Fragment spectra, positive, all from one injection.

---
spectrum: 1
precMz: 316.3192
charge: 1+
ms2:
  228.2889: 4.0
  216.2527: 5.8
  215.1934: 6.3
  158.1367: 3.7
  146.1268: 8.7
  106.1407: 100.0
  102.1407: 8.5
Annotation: Tentative composition C19H42NO2+. This scan alone may not settle the call. Much of the strong signal is not assigned to this ion. Elutes at 11.3 min.

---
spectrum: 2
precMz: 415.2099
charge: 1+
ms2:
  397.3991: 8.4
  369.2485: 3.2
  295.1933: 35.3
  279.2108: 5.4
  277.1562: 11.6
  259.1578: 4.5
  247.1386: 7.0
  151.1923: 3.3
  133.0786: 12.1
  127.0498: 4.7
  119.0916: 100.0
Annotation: Tentative composition C24H31O6+. This scan alone may not settle the call. Elutes at 11.4 min.

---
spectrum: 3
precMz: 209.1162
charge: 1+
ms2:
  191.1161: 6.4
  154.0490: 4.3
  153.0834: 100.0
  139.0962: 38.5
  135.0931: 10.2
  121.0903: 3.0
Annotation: Tentative composition C12H17O3+. This scan alone may not settle the call. Much of the strong signal is not assigned to this ion. Elutes at 11.6 min.

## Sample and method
Organism: Homo sapiens
MS platform: LTQ Orbitrap Velos (Thermo Scientific)
Study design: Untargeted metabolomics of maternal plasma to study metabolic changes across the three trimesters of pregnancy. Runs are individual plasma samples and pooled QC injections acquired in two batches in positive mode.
Material: maternal plasma
Study: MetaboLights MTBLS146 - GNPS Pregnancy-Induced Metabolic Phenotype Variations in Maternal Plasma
